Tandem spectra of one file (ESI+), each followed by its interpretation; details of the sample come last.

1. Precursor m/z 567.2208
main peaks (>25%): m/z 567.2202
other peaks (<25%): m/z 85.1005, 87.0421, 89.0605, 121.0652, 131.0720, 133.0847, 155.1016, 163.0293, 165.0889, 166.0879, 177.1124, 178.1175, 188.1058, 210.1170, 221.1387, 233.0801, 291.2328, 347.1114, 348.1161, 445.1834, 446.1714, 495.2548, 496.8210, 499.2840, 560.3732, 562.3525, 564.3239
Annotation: Tentatively 10-Deacetylbaccatin III, CC(=O)OC12COC1CC(O)C1(C)C(=O)C(O)C3=C(C)C(O)CC(O)(C(OC(=O)c4ccccc4)C21)C3(C)C or a related isomer (C29H36O10, [M+Na]+). Confidence 0.52. Eluted at 376 s.
Structure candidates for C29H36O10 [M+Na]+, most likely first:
- 10-Deacetylbaccatin III, CC(=O)OC12COC1CC(O)C1(C)C(=O)C(O)C3=C(C)C(O)CC(O)(C(OC(=O)c4ccccc4)C21)C3(C)C, p=0.50
- C=C(C)C12OC3(C)OC1C1C(O)C(C)(O)C(O)C4(O)C(O)C(C)=CC4C1(O3)C(C)C2OC(=O)c1ccccc1, p=0.05
- other, p=0.45
Peak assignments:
- m/z 567.2202 precursor
- m/z 291.2328 C19H31O2+
- m/z 233.0801 C13H13O4+
- m/z 221.1387 C10H21O5+
- m/z 177.1124 C8H17O4+
- m/z 165.0889 C8H14NaO2+
- m/z 121.0652 C8H9O+
- m/z 89.0605 C4H9O2+
- m/z 85.1005 C6H13+

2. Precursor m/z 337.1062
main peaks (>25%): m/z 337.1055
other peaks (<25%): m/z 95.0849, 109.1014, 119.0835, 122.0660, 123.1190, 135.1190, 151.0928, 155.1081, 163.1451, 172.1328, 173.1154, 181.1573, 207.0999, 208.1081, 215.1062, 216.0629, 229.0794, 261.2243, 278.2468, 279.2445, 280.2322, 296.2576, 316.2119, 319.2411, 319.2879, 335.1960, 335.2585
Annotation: Best ion formula, uncertain: C18H18NaO5+. This ion alone may not settle the call. Eluted at 376 s.

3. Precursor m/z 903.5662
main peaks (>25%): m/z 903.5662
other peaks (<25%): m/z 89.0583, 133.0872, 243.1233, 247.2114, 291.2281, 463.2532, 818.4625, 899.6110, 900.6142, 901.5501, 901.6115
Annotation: Best ion formula, uncertain: C45H84NaO16+. This ion alone may not settle the call. Eluted at 376 s.

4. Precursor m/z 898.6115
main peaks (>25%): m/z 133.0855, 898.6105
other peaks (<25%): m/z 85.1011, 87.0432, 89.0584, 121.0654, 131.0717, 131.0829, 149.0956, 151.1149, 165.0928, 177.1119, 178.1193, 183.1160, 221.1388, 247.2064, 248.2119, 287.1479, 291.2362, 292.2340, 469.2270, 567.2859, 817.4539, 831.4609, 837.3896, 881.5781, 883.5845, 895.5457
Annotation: C45H88NO16+; most likely C45H84O16 as [M+NH4]+. No structure assigned. Confidence 0.75. Eluted at 377 s.
Structure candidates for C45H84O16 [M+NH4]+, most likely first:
- CCCCCCCCCc1ccc(OCCOCCOCCOCCOCCOCCOCCOCCOCCOCCOCCOCCOCCOCCOCCO)cc1, p=0.19
- CCCCCCC(C)(C)c1ccc(OCCOCCOCCOCCOCCOCCOCCOCCOCCOCCOCCOCCOCCOCCOCCO)cc1, p=0.11
- other, p=0.70
Peak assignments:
- m/z 898.6105 precursor
- m/z 881.5781 C45H85O16+ (loss of NH3)
- m/z 567.2859 C22H47O16+
- m/z 469.2270 C20H37O12+
- m/z 287.1479 C14H23O6+
- m/z 247.2064 C17H27O+
- m/z 221.1388 C10H21O5+
- m/z 183.1160 C14H15+
- m/z 177.1119 C8H17O4+
- m/z 149.0956 C10H13O+
- m/z 133.0855 C6H13O3+
- m/z 121.0654 C8H9O+
- m/z 87.0432 C4H7O2+
- m/z 85.1011 C6H13+

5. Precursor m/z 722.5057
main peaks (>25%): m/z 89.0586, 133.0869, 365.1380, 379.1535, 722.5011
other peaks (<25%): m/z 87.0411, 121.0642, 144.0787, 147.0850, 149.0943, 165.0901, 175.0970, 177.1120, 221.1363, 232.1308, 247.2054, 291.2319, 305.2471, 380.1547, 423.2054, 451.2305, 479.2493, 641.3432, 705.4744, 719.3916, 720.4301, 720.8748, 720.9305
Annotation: Composition C37H72NO12+; not identified further. Eluted at 379 s.

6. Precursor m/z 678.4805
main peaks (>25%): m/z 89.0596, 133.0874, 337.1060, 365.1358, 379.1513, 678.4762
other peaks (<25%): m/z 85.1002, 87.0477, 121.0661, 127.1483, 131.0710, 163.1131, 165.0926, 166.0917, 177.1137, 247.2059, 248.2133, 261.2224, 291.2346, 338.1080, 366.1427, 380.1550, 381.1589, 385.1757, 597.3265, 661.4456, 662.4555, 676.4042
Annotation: By mass alone: 89.0596 C4H9O2+, 85.1002 C6H13+. No confident formula. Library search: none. Eluted at 380 s.

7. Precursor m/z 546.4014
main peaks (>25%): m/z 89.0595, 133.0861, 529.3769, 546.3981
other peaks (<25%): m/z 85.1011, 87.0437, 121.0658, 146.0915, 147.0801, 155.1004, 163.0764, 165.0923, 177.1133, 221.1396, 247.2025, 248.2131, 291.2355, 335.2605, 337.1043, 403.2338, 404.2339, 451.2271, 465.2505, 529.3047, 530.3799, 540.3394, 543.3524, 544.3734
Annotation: Composition C29H56NO8+; not identified further. This scan alone may not settle the call. Eluted at 382 s.

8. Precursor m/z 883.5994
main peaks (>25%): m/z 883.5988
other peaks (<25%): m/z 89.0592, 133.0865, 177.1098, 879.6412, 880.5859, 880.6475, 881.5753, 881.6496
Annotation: By mass alone: 133.0865 C6H13O3+, 89.0592 C4H9O2+. No confident formula. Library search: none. Eluted at 393 s.

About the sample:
Species: Homo sapiens
Mass spectrometer: maXis
Material: feces
Project: Danone fermentation study
